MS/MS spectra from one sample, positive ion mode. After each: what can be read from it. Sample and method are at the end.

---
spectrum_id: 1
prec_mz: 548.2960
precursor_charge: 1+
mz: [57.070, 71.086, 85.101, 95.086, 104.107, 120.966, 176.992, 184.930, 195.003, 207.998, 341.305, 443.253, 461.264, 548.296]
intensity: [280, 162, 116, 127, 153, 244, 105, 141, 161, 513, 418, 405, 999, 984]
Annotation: Likely the lipid LPS 18:0 (C24H48NO9P, [M+Na]+). (p = 0.83). RT 5.6 min.

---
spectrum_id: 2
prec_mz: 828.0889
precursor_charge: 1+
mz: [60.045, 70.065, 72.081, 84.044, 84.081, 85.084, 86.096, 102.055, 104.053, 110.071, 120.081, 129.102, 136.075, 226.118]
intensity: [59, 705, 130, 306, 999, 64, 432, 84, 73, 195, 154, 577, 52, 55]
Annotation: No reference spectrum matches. No confident formula. Fragments with one fitting formula: 129.102 C6H13N2O+, 84.081 C5H10N+, 70.065 C4H8N+. Possible markers: 84.081 (lysine or pipecolate immonium), 70.065 (proline immonium). RT 6.3 min.

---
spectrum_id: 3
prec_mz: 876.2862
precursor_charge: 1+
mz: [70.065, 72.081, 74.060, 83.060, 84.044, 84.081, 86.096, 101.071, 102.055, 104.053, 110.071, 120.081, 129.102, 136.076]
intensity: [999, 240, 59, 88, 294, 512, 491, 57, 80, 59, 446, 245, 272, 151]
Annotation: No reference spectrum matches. No confident formula. Fragments with one fitting formula: 86.096 C5H12N+, 84.081 C5H10N+, 70.065 C4H8N+. Possible markers: 86.096 (leucine or isoleucine immonium), 84.081 (lysine or pipecolate immonium), 70.065 (proline immonium). RT 6.0 min.

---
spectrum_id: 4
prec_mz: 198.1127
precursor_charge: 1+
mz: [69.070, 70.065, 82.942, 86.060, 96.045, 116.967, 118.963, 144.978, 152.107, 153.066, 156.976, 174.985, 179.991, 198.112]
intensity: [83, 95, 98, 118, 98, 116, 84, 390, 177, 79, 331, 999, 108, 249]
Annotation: Ion formula probably C10H16NO3+. Another ion of the same compound would help confirm this. Some main peaks are unassigned, so the spectrum may be mixed. RT 7.1 min.

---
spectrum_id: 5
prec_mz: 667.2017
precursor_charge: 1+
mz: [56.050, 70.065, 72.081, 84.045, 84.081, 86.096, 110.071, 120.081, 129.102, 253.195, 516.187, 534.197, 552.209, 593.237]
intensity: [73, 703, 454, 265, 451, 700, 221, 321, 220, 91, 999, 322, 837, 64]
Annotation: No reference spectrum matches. No confident formula. Fragments with one fitting formula: 86.096 C5H12N+, 72.081 C4H10N+, 70.065 C4H8N+. Possible markers: 86.096 (leucine or isoleucine immonium), 70.065 (proline immonium). RT 5.9 min.

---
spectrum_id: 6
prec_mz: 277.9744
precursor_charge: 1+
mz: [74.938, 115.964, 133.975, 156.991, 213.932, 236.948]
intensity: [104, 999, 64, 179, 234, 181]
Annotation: Likely inorganic or metal-containing ion. (p = 0.80). RT 5.9 min.

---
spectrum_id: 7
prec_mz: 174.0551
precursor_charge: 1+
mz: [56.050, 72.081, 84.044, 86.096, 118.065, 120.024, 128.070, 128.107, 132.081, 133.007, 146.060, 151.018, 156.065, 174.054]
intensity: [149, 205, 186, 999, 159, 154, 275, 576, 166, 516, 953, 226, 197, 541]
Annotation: Ion formula probably C10H8NO2+. Some main peaks are unassigned, so the spectrum may be mixed. RT 7.3 min.

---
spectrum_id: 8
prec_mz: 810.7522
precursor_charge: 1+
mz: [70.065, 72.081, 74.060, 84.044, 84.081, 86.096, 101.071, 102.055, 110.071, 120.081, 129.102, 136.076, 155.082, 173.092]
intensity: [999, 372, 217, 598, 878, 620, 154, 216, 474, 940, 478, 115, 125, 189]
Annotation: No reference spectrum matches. No confident formula. Fragments with one fitting formula: 120.081 C8H10N+, 84.081 C5H10N+, 70.065 C4H8N+. Possible markers: 120.081 (phenylalanine immonium), 84.081 (lysine or pipecolate immonium), 70.065 (proline immonium). RT 6.2 min.

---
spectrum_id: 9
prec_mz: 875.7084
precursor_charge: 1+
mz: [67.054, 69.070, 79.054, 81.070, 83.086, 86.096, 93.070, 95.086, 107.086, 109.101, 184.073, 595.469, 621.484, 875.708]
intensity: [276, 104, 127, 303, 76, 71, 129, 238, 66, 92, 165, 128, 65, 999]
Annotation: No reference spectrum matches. No confident formula. Fragments with one fitting formula: 95.086 C7H11+, 81.070 C6H9+, 67.054 C5H7+. RT 5.6 min.

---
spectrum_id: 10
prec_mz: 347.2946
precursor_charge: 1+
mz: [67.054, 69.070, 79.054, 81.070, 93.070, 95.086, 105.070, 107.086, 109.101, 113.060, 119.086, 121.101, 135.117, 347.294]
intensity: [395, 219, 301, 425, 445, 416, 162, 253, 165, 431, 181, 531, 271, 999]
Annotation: Fragment formulas: 121.101 C9H13+, 113.060 C6H9O2+, 95.086 C7H11+, 93.070 C7H9+, 81.070 C6H9+, 67.054 C5H7+. A weak lead: FA 22:4 methyl ester, C23H38O2, [M+H]+. (p = 0.59). RT 6.6 min.

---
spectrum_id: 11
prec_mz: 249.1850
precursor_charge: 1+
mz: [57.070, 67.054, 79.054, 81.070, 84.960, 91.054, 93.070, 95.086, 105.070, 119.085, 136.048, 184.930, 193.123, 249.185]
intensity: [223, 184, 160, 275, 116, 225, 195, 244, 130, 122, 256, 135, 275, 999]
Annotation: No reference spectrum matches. No confident formula. Precursor loses C4H8 to 193.123. Fragments with one fitting formula: 95.086 C7H11+, 91.054 C7H7+, 81.070 C6H9+. Possible markers: 91.054 (benzyl or tropylium). RT 6.7 min.

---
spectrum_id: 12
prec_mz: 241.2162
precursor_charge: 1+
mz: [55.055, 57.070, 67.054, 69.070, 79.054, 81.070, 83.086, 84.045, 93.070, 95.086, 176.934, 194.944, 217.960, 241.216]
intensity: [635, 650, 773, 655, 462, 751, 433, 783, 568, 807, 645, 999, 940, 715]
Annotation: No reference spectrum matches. No confident formula. Fragments with one fitting formula: 95.086 C7H11+, 81.070 C6H9+, 67.054 C5H7+. RT 6.5 min.

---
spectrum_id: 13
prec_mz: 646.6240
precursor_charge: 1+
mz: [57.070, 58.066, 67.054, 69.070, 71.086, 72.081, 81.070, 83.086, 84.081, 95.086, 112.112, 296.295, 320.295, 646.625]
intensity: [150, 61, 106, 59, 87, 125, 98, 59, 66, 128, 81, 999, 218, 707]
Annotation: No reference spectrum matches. Candidate ion formulas, none certain: C41H80N3O2+, score 0.55. If right, neutral C41H79N3O2, [M+H]+. Fragments with one fitting formula: 95.086 C7H11+, 72.081 C4H10N+, 57.070 C4H9+. RT 3.8 min.

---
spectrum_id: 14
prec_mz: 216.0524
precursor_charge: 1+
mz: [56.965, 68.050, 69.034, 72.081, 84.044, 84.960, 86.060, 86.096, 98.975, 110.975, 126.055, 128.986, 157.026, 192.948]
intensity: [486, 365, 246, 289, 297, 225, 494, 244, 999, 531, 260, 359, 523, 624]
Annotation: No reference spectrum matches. No confident formula. Fragments with one fitting formula: 86.060 C4H8NO+, 84.044 C4H6NO+, 68.050 C4H6N+. Possible markers: 84.044 (glutamate or glutamine fragment). RT 7.5 min.

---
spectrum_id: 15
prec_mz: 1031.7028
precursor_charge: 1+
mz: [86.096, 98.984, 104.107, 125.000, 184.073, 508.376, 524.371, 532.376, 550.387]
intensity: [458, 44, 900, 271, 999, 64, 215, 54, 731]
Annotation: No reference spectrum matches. No confident formula. Fragments with one fitting formula: 104.107 C5H14NO+, 86.096 C5H12N+. Possible markers: 104.107 (choline). RT 3.1 min.

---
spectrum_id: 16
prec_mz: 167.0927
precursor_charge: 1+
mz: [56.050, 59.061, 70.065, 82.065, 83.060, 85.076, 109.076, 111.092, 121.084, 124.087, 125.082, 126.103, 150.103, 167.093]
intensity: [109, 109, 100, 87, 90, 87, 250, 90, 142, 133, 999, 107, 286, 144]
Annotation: Assigned ions: 125.082 C5H9N4+, 124.087 C6H10N3+, 109.076 C6H9N2+, 56.050 C3H6N+. Likely formula C7H10N4O ([M+H]+, ion C7H11N4O+). Class: Organonitrogen compounds. (p = 0.88). RT 5.3 min.
Structure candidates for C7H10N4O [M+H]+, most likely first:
  9% CC(=O)Nc1nc(C)nc(C)n1 (in silico)
  5% CC(=O)Nc1nnc(C)c(C)n1 (in silico)
  4% N-(4-amino-2-methylpyrimidin-5-yl)acetamide, CC(=O)Nc1cnc(C)nc1N
  82% not listed

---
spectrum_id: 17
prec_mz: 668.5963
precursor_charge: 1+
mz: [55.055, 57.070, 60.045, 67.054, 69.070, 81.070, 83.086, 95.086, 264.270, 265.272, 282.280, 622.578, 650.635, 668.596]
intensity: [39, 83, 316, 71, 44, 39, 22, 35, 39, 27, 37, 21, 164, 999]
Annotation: A weak lead: Cer 42:3;O2, C42H79NO3, [M+Na]+. This scan alone may not settle the call. (p = 0.67). RT 4.8 min.

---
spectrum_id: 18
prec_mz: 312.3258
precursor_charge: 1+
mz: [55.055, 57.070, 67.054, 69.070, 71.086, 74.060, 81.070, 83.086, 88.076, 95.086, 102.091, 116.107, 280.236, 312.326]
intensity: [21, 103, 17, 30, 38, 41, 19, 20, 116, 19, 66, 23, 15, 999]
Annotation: Peaks explained: 102.091 C5H12NO+, 88.076 C4H10NO+, 74.060 C3H8NO+, 57.070 C4H9+. [M+H]+ of C20H41NO; a weak lead is Icosanamide, CCCCCCCCCCCCCCCCCCCC(N)=O or something close to it. Class: Fatty Acyls. (p = 0.53). RT 3.5 min.
Structure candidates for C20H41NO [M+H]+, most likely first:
  35% Icosanamide, CCCCCCCCCCCCCCCCCCCC(N)=O
  65% not listed

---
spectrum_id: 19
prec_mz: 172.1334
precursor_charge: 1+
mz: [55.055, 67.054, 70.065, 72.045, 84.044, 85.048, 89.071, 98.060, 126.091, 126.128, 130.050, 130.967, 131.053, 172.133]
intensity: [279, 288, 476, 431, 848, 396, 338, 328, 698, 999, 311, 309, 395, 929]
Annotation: Fragments: 126.128 C8H16N+, 126.091 C7H12NO+, 84.044 C4H6NO+. Likely formula C9H17NO2 ([M+H]+, ion C9H18NO2+). (p = 0.76). RT 5.8 min.

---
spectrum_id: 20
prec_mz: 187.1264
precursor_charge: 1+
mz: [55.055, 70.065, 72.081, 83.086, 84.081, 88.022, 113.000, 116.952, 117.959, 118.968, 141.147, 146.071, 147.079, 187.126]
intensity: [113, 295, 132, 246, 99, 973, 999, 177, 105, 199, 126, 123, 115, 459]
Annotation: Ion formula probably C9H19N2S+. RT 4.0 min.

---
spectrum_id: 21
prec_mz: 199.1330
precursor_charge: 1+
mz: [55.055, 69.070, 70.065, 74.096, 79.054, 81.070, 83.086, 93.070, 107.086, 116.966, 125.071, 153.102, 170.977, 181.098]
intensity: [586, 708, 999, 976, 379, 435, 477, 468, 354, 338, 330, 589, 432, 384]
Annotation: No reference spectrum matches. No confident formula. Fragments with one fitting formula: 74.096 C4H12N+, 69.070 C5H9+, 55.055 C4H7+. RT 7.4 min.

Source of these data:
Organism: Mus musculus
Instrument: Q Exactive
Time: 89 days post infection
Method: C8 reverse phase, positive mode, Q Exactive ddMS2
Health: healthy
Material: small intestine tissue
Treatment: uninfected control
Setting: ileum
Distance from anus: 15 cm
Dataset: Mice GIMap Small-Intestine Positive
